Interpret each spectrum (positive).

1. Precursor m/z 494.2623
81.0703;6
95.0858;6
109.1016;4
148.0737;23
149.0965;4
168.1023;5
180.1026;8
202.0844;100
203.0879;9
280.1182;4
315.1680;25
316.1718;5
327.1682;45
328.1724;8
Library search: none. No confident formula. Small ions: 95.0858 C7H11+, 81.0703 C6H9+. Eluted at 4.0 min.

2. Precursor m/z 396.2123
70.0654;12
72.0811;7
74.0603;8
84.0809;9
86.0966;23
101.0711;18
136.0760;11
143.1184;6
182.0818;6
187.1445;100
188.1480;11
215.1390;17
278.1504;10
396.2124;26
Likely formula C19H29N3O6 ([M+H]+, ion C19H30N3O6+). Likely class: Polypeptides. Eluted at 2.0 min.
Assigned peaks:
70.0654 C4H8N+
72.0811 C4H10N+
74.0603 C3H8NO+
84.0809 C5H10N+
86.0966 C5H12N+
101.0711 C4H9N2O+
136.0760 C8H10NO+
143.1184 C7H15N2O+
182.0818 C9H12NO3+
187.1445 C9H19N2O2+
215.1390 C10H19N2O3+
278.1504 C14H20N3O3+
396.2124 C19H30N3O6+ (precursor)
Ranked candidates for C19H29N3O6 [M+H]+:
27% Thr-Leu-Tyr, CC(C)CC(NC(=O)C(N)C(C)O)C(=O)NC(Cc1ccc(O)cc1)C(=O)O
11% Thr-Ile-Tyr, CCC(C)C(NC(=O)C(N)C(C)O)C(=O)NC(Cc1ccc(O)cc1)C(=O)O
62% other

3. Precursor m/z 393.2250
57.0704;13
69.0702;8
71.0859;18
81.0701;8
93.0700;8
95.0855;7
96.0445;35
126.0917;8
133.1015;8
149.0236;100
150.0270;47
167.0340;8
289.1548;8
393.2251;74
Best ion formula, uncertain: C20H34NaO6+. This ion alone may not settle the call. Eluted at 4.2 min.
Assigned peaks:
57.0704 C4H9+
69.0702 C5H9+
71.0859 C5H11+
81.0701 C6H9+
93.0700 C7H9+
95.0855 C7H11+
133.1015 C10H13+
149.0236 C8H5O3+
167.0340 C8H7O4+
393.2251 C20H34NaO6+ (precursor)

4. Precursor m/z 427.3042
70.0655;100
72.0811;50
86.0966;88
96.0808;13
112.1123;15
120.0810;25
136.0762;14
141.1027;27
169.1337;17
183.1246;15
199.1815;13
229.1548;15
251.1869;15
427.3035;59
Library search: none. No confident formula. Small ions: 169.1337 C9H17N2O+, 141.1027 C7H13N2O+, 136.0762 C8H10NO+, 120.0810 C8H10N+, 112.1123 C7H14N+, 96.0808 C6H10N+, 86.0966 C5H12N+, 72.0811 C4H10N+, 70.0655 C4H8N+. Often a marker: 120.0810 (phenylalanine immonium), 86.0966 (leucine or isoleucine immonium), 70.0655 (proline immonium); isomers are possible. Eluted at 2.7 min.

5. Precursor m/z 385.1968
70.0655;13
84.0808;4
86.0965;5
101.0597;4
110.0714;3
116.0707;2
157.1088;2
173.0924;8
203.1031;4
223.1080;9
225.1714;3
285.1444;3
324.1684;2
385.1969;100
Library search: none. Tentative formulas, best first: C18H29N2O7+ (76% of fragment height). The first would be C18H28N2O7 as [M+H]+. Under C18H29N2O7+: main product ions: 285.1444 C13H21N2O5+, 223.1080 C11H15N2O3+, 203.1031 C8H15N2O4+, 173.0924 C7H13N2O3+, 116.0707 C5H10NO2+, 101.0597 C5H9O2+, 86.0965 C5H12N+, 84.0808 C5H10N+, 70.0655 C4H8N+. Eluted at 0.9 min.

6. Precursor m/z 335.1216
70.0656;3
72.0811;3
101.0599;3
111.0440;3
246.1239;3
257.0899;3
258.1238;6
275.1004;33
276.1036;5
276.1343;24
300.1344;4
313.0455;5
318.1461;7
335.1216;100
Best ion formula, uncertain: C14H20N2NaO6+. This ion alone may not settle the call. Eluted at 1.4 min.

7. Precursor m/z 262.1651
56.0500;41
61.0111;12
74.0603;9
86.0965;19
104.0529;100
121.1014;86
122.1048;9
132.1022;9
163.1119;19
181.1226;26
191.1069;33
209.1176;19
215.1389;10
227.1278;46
The ion is C12H24NO5+. Eluted at 2.6 min.
Assigned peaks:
121.1014 C9H13+
163.1119 C11H15O+
181.1226 C11H17O2+
191.1069 C12H15O2+
209.1176 C12H17O3+
227.1278 C12H19O4+

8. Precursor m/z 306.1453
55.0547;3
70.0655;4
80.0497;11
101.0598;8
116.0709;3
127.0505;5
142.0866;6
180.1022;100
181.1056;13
Best ion formula, uncertain: C15H20N3O4+. Eluted at 2.3 min.
Assigned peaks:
80.0497 C5H6N+
101.0598 C5H9O2+
127.0505 C5H7N2O2+
142.0866 C7H12NO2+
180.1022 C10H14NO2+
Ranked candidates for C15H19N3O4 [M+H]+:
12% Cc1cn(C2CC(Cn3cccc3)C(CO)O2)c(=O)[nH]c1=O (in silico)
88% other

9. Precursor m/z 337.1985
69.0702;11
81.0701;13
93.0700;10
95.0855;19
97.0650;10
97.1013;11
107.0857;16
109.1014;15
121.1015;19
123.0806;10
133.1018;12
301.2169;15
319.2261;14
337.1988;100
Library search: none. No confident formula. Small ions: 133.1018 C10H13+, 123.0806 C8H11O+, 121.1015 C9H13+, 109.1014 C8H13+, 107.0857 C8H11+, 97.1013 C7H13+, 97.0650 C6H9O+, 95.0855 C7H11+, 93.0700 C7H9+, 81.0701 C6H9+, 69.0702 C5H9+. Eluted at 4.3 min.

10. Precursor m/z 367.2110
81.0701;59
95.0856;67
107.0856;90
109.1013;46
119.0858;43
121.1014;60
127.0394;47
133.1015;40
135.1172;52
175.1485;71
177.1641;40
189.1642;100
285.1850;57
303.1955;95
Likely formula C20H30O6 ([M+H]+, ion C20H31O6+). Eluted at 4.2 min.
Assigned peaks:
81.0701 C6H9+
95.0856 C7H11+
107.0856 C8H11+
109.1013 C8H13+
119.0858 C9H11+
121.1014 C9H13+
127.0394 C6H7O3+
133.1015 C10H13+
135.1172 C10H15+
175.1485 C13H19+
177.1641 C13H21+
189.1642 C14H21+
285.1850 C19H25O2+
303.1955 C19H27O3+

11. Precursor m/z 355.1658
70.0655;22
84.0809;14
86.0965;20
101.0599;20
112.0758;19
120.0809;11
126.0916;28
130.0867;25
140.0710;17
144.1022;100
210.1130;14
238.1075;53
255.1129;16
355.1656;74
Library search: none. Tentative formulas, best first: C20H23N2O4+ (97% of fragment height). The first would be C20H22N2O4 as [M+H]+. Under C20H23N2O4+: assigned ions: 255.1129 C15H15N2O2+, 238.1075 C12H16NO4+, 210.1130 C11H16NO3+, 144.1022 C7H14NO2+, 140.0710 C7H10NO2+, 130.0867 C6H12NO2+, 126.0916 C7H12NO+, 120.0809 C8H10N+, 112.0758 C6H10NO+, 101.0599 C5H9O2+, 86.0965 C5H12N+, 84.0809 C5H10N+, 70.0655 C4H8N+. Eluted at 2.4 min.

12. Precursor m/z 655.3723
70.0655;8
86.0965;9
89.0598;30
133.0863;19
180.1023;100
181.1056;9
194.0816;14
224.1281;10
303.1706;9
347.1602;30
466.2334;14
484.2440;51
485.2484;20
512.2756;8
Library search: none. No confident formula. Small ions: 133.0863 C6H13O3+, 89.0598 C4H9O2+, 86.0965 C5H12N+, 70.0655 C4H8N+. Often a marker: 133.0863 (polyethylene glycol unit), 89.0598 (polyethylene glycol unit); isomers are possible. Eluted at 3.3 min.

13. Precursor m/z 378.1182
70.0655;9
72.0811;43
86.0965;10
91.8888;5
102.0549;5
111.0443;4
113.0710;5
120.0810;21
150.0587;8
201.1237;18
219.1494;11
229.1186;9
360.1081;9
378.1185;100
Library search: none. No confident formula. Mass differences fit H2O to 360.1081. Small ions: 120.0810 C8H10N+, 113.0710 C5H9N2O+, 111.0443 C6H7O2+, 102.0549 C4H8NO2+, 86.0965 C5H12N+, 72.0811 C4H10N+, 70.0655 C4H8N+. Often a marker: 120.0810 (phenylalanine immonium), 86.0965 (leucine or isoleucine immonium), 70.0655 (proline immonium); isomers are possible. Eluted at 1.2 min.

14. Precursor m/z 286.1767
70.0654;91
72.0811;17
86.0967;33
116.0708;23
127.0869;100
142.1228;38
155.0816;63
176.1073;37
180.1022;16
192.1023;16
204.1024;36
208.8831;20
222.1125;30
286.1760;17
Likely formula C13H23N3O4 ([M+H]+, ion C13H24N3O4+). This scan alone may not settle the call. Eluted at 1.5 min.
Assigned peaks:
70.0654 C4H8N+
72.0811 C4H10N+
86.0967 C5H12N+
116.0708 C5H10NO2+
127.0869 C6H11N2O+
142.1228 C8H16NO+
155.0816 C7H11N2O2+
176.1073 C11H14NO+
180.1022 C10H14NO2+
192.1023 C11H14NO2+
204.1024 C12H14NO2+
222.1125 C12H16NO3+
286.1760 C13H24N3O4+ (precursor)

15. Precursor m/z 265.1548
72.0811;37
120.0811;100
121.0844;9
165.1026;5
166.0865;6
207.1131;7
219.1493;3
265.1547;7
Likely formula C14H20N2O3 ([M+H]+, ion C14H21N2O3+). Likely class: Carboxylic acids and derivatives. Eluted at 2.7 min.
Assigned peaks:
72.0811 C4H10N+
120.0811 C8H10N+
165.1026 C9H13N2O+
166.0865 C9H12NO2+
207.1131 C11H15N2O2+
265.1547 C14H21N2O3+ (precursor)
Ranked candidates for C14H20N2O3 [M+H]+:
10% Valylphenylalanine, CC(C)C(N)C(=O)NC(Cc1ccccc1)C(=O)O
90% other

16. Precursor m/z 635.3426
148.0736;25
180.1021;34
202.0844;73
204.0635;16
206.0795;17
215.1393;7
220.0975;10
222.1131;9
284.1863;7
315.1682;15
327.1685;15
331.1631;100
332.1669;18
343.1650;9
Likely formula C33H48N4O7 ([M+Na]+, ion C33H48N4NaO7+). Likely class: Tetrapyrroles and derivatives. Eluted at 3.9 min.
Assigned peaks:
148.0736 C7H11NNaO+
180.1021 C10H14NO2+
202.0844 C10H13NNaO2+
204.0635 C9H11NNaO3+
206.0795 C9H13NNaO3+
215.1393 C10H19N2O3+
220.0975 C12H14NO3+
222.1131 C12H16NO3+
284.1863 C15H26NO4+
315.1682 C16H24N2NaO3+
327.1685 C17H24N2NaO3+
331.1631 C16H24N2NaO4+
343.1650 C19H23N2O4+

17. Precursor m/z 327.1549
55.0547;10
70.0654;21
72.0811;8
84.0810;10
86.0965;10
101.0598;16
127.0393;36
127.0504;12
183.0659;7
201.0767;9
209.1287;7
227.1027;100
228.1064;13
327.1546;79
Best ion formula, uncertain: C15H23N2O6+. Eluted at 0.7 min.
Assigned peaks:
55.0547 C4H7+
70.0654 C4H8N+
72.0811 C4H10N+
84.0810 C5H10N+
86.0965 C5H12N+
101.0598 C5H9O2+
127.0393 C6H7O3+
127.0504 C5H7N2O2+
183.0659 C9H11O4+
201.0767 C9H13O5+
209.1287 C11H17N2O2+
227.1027 C10H15N2O4+
327.1546 C15H23N2O6+ (precursor)

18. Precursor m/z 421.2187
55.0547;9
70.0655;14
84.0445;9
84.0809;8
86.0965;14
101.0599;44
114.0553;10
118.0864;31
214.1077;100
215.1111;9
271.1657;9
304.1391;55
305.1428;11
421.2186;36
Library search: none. Tentative formulas, best first: C18H33N2O9+ (89% of fragment height). Small ions: 118.0864 C5H12NO2+, 114.0553 C5H8NO2+, 101.0599 C5H9O2+, 86.0965 C5H12N+, 84.0809 C5H10N+, 84.0445 C4H6NO+, 70.0655 C4H8N+, 55.0547 C4H7+. Eluted at 1.0 min.

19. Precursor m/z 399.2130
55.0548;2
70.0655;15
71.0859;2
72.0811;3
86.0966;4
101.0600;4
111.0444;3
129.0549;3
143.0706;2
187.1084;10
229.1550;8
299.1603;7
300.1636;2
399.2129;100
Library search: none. Tentative formulas, best first: C19H31N2O7+ (86% of fragment height). The first would be C19H30N2O7 as [M+H]+. Under C19H31N2O7+: main product ions: 299.1603 C14H23N2O5+, 229.1550 C11H21N2O3+, 187.1084 C8H15N2O3+, 143.0706 C7H11O3+, 129.0549 C6H9O3+, 111.0444 C6H7O2+, 101.0600 C5H9O2+, 86.0966 C5H12N+, 72.0811 C4H10N+, 71.0859 C5H11+, 70.0655 C4H8N+, 55.0548 C4H7+. Eluted at 1.8 min.

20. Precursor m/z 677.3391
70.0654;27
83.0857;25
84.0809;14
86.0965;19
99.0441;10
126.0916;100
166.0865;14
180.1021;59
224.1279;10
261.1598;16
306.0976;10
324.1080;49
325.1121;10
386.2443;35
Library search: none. Tentative formulas, best first: C33H49N4O11+ (100% of fragment height). Small ions: 166.0865 C9H12NO2+, 126.0916 C7H12NO+, 99.0441 C5H7O2+, 86.0965 C5H12N+, 84.0809 C5H10N+, 83.0857 C6H11+, 70.0654 C4H8N+. Often a marker: 86.0965 (leucine or isoleucine immonium), 70.0654 (proline immonium); isomers are possible. Eluted at 3.5 min.

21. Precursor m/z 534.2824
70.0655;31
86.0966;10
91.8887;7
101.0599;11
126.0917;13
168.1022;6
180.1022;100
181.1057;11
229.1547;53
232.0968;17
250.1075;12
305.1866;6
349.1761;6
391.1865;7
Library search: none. No confident formula. Small ions: 168.1022 C9H14NO2+, 126.0917 C7H12NO+, 101.0599 C5H9O2+, 86.0966 C5H12N+, 70.0655 C4H8N+. Often a marker: 70.0655 (proline immonium); isomers are possible. Eluted at 3.5 min.

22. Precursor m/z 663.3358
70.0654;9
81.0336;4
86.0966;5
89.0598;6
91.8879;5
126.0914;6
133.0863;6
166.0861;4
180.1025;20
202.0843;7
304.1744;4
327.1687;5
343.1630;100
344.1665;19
Likely formula C17H24N2O4 ([2M+Na]+, ion C34H48N4NaO8+). This ion alone may not settle the call. Eluted at 3.3 min.
Assigned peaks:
70.0654 C4H8N+
81.0336 C5H5O+
86.0966 C5H12N+
126.0914 C7H12NO+
180.1025 C10H14NO2+
202.0843 C10H13NNaO2+
327.1687 C17H24N2NaO3+
343.1630 C17H24N2NaO4+

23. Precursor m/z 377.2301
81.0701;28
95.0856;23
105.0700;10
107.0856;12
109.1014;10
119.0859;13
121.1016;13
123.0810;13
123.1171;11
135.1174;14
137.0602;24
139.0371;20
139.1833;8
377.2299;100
Best ion formula, uncertain: C20H34NaO5+. Eluted at 4.6 min.
Assigned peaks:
81.0701 C6H9+
95.0856 C7H11+
105.0700 C8H9+
107.0856 C8H11+
109.1014 C8H13+
119.0859 C9H11+
121.1016 C9H13+
123.0810 C8H11O+
123.1171 C9H15+
135.1174 C10H15+
137.0602 C8H9O2+
139.0371 C5H8NaO3+
377.2299 C20H34NaO5+ (precursor)

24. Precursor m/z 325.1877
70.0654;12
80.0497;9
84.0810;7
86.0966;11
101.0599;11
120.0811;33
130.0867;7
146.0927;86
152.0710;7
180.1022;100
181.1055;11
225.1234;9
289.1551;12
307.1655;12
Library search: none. Tentative formulas, best first: C15H25N4O4+ (91% of fragment height). Small ions: 152.0710 C8H10NO2+, 146.0927 C5H12N3O2+, 130.0867 C6H12NO2+, 120.0811 C8H10N+, 101.0599 C5H9O2+, 86.0966 C5H12N+, 84.0810 C5H10N+, 80.0497 C5H6N+, 70.0654 C4H8N+. Often a marker: 120.0811 (phenylalanine immonium); isomers are possible. Eluted at 2.5 min.

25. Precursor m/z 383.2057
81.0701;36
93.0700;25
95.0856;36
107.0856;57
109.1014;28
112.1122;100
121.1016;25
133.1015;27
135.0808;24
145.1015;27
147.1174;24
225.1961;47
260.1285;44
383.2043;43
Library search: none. Tentative formulas, best first: C14H32N4O6P+ (100% of fragment height). Small ions: 147.1174 C11H15+, 145.1015 C11H13+, 135.0808 C9H11O+, 133.1015 C10H13+, 121.1016 C9H13+, 112.1122 C7H14N+, 109.1014 C8H13+, 107.0856 C8H11+, 95.0856 C7H11+, 93.0700 C7H9+, 81.0701 C6H9+. Eluted at 3.8 min.

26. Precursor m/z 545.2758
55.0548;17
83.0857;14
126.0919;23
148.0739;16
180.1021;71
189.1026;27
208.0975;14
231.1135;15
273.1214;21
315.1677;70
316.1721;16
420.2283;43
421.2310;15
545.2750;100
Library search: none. No confident formula. Small ions: 126.0919 C7H12NO+, 83.0857 C6H11+, 55.0548 C4H7+. Eluted at 3.8 min.

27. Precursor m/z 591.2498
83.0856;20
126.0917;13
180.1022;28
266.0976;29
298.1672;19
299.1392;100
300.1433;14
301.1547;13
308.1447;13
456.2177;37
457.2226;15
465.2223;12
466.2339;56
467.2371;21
Likely formula C33H35FN2O7 ([M+H]+, ion C33H36FN2O7+). Eluted at 3.7 min.
Assigned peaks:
83.0856 C6H11+
126.0917 C7H12NO+
180.1022 C10H14NO2+
298.1672 C12H25FNO6+
299.1392 C17H19N2O3+
301.1547 C17H21N2O3+
465.2223 C32H30FO2+

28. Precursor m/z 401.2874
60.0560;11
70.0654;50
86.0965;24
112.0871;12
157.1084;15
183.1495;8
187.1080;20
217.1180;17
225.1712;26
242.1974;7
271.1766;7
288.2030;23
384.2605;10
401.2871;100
[M+H]+ of C18H36N6O4; a weak lead is Arg-Ile-Ile, CCC(C)C(NC(=O)C(NC(=O)C(N)CCCN=C(N)N)C(C)CC)C(=O)O or something close to it. Eluted at 1.4 min.
Assigned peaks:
70.0654 C4H8N+
86.0965 C5H12N+
112.0871 C5H10N3+
157.1084 C6H13N4O+
183.1495 C10H19N2O+
187.1080 C8H15N2O3+
217.1180 C9H17N2O4+
225.1712 C11H21N4O+
242.1974 C11H24N5O+
271.1766 C12H23N4O3+
288.2030 C12H26N5O3+
384.2605 C18H34N5O4+
401.2871 C18H37N6O4+ (precursor)
Ranked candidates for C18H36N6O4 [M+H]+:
12% Arg-Ile-Ile, CCC(C)C(NC(=O)C(NC(=O)C(N)CCCN=C(N)N)C(C)CC)C(=O)O
5% Arg-Leu-Ile, CCC(C)C(NC(=O)C(CC(C)C)NC(=O)C(N)CCCN=C(N)N)C(=O)O
4% Arg-Leu-Leu, CC(C)CC(NC(=O)C(CC(C)C)NC(=O)C(N)CCCN=C(N)N)C(=O)O
4% Arg-Ile-Leu, CCC(C)C(NC(=O)C(N)CCCN=C(N)N)C(=O)NC(CC(C)C)C(=O)O
75% other

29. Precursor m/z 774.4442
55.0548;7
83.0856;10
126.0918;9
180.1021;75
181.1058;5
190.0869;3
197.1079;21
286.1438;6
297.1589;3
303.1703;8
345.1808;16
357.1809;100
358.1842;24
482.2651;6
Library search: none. No confident formula. Small ions: 126.0918 C7H12NO+, 83.0856 C6H11+, 55.0548 C4H7+. Eluted at 3.7 min.
